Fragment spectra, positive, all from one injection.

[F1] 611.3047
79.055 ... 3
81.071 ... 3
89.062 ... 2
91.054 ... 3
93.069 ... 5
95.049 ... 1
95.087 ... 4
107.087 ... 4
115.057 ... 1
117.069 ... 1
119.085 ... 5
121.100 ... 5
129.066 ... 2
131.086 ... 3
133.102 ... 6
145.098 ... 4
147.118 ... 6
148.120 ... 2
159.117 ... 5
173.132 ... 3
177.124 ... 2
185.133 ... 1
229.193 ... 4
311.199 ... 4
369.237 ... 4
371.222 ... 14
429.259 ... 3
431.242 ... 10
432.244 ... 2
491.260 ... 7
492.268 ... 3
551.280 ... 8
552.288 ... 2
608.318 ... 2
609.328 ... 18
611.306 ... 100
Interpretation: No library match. Formula: undetermined. Neutral losses: C6H12O6 to 431.242. By mass alone: 173.132 C13H17+, 159.117 C12H15+, 131.086 C10H11+, 119.085 C9H11+, 93.069 C7H9+. tR 4.0 min.

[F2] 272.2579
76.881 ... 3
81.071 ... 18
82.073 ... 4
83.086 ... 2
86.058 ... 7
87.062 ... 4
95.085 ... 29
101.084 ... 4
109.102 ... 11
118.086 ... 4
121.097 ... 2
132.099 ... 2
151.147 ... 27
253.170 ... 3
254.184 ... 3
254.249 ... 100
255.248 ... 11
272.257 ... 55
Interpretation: Ion formula C16H34NO2+; adduct and structure open. This scan alone may not settle the call. tR 3.9 min.

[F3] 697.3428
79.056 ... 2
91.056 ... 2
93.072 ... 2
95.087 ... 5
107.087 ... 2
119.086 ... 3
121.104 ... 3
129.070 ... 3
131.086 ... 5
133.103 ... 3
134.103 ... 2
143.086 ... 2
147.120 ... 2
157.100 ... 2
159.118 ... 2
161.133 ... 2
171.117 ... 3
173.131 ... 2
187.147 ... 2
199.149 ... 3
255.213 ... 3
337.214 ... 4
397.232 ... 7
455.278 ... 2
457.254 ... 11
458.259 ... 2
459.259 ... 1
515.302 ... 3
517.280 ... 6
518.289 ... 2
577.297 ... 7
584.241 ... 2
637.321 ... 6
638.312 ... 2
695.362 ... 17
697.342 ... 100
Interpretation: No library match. Formula: undetermined. Neutral losses: C2H4O2 to 637.321, C6H12O6 to 517.280. By mass alone: 171.117 C13H15+, 161.133 C12H17+, 131.086 C10H11+, 129.070 C10H9+, 119.086 C9H11+. tR 4.0 min.

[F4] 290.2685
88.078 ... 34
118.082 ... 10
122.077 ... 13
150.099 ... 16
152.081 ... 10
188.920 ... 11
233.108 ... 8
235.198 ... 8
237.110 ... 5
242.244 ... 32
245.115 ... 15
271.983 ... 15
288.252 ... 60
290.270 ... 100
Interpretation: Tentative composition C16H36NO3+. tR 3.8 min.

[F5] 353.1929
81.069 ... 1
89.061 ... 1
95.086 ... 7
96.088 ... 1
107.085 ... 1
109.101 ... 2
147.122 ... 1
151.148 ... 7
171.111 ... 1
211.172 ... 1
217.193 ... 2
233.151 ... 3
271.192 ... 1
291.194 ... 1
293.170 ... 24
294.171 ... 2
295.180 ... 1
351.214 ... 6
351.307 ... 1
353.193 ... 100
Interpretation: Tentative composition C17H30NaO6+. This scan alone may not settle the call. tR 3.8 min.

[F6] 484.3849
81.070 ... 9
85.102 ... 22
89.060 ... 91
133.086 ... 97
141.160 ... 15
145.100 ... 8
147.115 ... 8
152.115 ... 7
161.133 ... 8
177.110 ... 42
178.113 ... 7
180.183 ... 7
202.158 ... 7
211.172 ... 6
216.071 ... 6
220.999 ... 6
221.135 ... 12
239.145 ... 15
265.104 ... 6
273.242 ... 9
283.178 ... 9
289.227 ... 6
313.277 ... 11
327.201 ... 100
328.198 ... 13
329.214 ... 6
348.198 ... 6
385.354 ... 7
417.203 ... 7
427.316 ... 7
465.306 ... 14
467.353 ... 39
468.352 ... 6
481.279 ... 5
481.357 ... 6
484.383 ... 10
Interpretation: Ion C24H54NO8+, likely [M+NH4]+ of C24H50O8; structure open. tR 3.9 min.
Chance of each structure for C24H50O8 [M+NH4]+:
  CCCCCCCCCCOCCOCCOCCOCCOCCOCCOCCO: 38%
  CCCCCC(CCCC)OCCOCCOCCOCCOCCOCCOCCO: 3%
  not listed: 59%

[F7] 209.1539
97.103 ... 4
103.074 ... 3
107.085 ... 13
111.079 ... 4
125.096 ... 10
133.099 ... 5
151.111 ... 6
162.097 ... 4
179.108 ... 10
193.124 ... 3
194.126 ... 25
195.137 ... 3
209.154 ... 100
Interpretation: Ion formula C13H21O2+; adduct and structure open. This scan alone may not settle the call. tR 3.8 min.

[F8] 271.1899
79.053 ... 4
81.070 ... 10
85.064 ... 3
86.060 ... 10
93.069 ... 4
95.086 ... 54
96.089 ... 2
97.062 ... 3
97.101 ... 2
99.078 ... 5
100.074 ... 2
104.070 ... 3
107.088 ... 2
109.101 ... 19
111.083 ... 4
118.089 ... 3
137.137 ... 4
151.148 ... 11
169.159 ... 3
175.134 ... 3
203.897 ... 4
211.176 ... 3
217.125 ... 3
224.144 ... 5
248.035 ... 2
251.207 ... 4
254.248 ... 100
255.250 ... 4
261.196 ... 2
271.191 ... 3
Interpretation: Ion formula C15H27O4+; adduct and structure open. This scan alone may not settle the call. Much of the strong signal is not assigned to this ion. tR 3.8 min.

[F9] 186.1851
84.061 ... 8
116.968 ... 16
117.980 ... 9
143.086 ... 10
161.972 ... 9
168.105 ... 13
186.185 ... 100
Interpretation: Tentative composition C11H24NO+. tR 4.0 min.

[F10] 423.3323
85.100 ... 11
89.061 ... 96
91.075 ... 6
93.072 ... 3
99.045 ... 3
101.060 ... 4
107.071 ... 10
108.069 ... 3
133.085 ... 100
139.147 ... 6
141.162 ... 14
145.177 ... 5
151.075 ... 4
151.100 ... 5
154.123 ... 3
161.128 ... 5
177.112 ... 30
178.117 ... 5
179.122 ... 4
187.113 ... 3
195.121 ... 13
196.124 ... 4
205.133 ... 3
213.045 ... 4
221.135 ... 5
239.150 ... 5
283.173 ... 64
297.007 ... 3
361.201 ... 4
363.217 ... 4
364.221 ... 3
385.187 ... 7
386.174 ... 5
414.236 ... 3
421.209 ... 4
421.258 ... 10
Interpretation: Tentative composition C22H47O7+. This scan alone may not settle the call. tR 4.0 min.

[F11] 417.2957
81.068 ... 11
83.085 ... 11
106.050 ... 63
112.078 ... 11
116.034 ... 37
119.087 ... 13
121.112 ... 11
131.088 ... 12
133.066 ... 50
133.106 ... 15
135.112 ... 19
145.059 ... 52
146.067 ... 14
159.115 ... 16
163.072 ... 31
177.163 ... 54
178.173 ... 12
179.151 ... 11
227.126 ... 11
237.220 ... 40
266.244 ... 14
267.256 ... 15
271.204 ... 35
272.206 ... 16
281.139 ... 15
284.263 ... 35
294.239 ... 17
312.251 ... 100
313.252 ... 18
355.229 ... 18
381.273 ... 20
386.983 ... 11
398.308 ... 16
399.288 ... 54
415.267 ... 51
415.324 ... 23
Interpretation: Fragments: 271.204 C19H27O+, 177.163 C13H21+, 116.034 C4H6NO3+, 106.050 C3H8NO3+. Tentative composition C21H41N2O6+. tR 4.0 min.

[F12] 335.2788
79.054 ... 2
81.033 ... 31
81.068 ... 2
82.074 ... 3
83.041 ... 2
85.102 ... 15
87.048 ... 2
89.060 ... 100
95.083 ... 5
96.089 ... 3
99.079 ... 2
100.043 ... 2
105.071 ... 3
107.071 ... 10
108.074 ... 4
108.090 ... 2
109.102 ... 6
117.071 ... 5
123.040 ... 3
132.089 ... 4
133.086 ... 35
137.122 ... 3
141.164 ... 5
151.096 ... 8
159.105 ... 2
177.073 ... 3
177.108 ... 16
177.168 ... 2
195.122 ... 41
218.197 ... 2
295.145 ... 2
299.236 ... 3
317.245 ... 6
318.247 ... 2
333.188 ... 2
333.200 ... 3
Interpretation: Peaks explained: 195.122 C8H19O5+, 85.102 C6H13+, 81.033 C5H5O+. Tentatively 2-[2-[2-(2-decoxyethoxy)ethoxy]ethoxy]ethanol, CCCCCCCCCCOCCOCCOCCOCCO or a related isomer (C18H38O5, [M+H]+). tR 4.1 min.
Chance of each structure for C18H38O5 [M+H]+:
  2-[2-[2-(2-decoxyethoxy)ethoxy]ethoxy]ethanol, CCCCCCCCCCOCCOCCOCCOCCO: 52%
  2-[2-[2-[2-(3-methylnonoxy)ethoxy]ethoxy]ethoxy]ethanol, CCCCCCC(C)CCOCCOCCOCCOCCO: 6%
  2-[2-[2-[2-(2-methylnonoxy)ethoxy]ethoxy]ethoxy]ethanol, CCCCCCCC(C)COCCOCCOCCOCCO: 3%
  not listed: 39%

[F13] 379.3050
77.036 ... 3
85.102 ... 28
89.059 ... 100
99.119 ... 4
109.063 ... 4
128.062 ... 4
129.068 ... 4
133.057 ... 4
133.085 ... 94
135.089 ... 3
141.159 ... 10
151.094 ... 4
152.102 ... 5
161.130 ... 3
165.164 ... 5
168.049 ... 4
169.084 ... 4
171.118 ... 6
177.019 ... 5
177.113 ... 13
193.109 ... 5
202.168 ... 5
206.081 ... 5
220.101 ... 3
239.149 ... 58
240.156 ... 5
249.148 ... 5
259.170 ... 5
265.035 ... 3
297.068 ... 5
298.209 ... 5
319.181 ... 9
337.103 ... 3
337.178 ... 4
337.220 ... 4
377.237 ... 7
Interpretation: Tentative composition C20H43O6+. This scan alone may not settle the call. tR 4.0 min.
Chance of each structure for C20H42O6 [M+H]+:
  2-[2-[2-[2-(2-decoxyethoxy)ethoxy]ethoxy]ethoxy]ethanol, CCCCCCCCCCOCCOCCOCCOCCOCCO: 26%
  CC(C)CCCCCCCOCCOCCOCCOCCOCCO: 10%
  CCCCCCC(C)CCOCCOCCOCCOCCOCCO: 7%
  CCCCCCCC(C)COCCOCCOCCOCCOCCO: 3%
  CCCCCC(CC)CCOCCOCCOCCOCCOCCO: 3%
  not listed: 51%

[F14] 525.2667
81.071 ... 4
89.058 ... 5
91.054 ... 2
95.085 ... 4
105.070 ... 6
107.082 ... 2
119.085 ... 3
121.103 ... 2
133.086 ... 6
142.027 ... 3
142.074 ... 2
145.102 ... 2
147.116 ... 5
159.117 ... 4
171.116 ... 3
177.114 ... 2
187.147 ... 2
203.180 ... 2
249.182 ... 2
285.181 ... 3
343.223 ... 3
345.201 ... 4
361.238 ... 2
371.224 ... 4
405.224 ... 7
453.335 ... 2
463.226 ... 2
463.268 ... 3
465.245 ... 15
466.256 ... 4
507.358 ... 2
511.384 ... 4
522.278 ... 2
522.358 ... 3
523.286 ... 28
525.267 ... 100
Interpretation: Tentative composition C25H42NaO10+. This scan alone may not settle the call. tR 3.9 min.

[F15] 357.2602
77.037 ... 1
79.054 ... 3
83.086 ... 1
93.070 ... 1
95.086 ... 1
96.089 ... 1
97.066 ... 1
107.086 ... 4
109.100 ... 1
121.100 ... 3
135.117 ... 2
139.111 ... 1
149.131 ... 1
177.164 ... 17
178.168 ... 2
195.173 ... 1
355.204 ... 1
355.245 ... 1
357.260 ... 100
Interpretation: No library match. Formula candidates: C18H38NaO5+ 0.08. By mass alone: 135.117 C10H15+, 121.100 C9H13+, 107.086 C8H11+, 93.070 C7H9+, 79.054 C6H7+. tR 4.1 min.

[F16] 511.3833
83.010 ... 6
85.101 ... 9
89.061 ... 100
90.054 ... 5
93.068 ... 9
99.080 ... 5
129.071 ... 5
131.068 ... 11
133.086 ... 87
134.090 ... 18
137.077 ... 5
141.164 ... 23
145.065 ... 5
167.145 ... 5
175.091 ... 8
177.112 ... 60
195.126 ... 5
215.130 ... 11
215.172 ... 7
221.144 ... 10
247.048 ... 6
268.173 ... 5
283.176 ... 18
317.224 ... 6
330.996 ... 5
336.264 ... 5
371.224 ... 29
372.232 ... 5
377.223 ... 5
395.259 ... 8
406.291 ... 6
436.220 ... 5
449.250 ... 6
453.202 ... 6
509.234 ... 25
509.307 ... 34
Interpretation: Ion formula C26H55O9+; adduct and structure open. This scan alone may not settle the call. tR 3.9 min.

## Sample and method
Organism or sample type: Homo sapiens
MS platform: maXis
Preparation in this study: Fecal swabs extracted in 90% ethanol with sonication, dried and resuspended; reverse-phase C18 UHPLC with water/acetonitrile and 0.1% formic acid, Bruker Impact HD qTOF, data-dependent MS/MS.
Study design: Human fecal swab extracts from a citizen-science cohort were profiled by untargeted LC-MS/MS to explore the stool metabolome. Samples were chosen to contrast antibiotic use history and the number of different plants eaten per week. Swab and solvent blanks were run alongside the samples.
Material: feces (swab extract)
Extract: 90% ethanol
Study: AMG 500 09202016
Tags: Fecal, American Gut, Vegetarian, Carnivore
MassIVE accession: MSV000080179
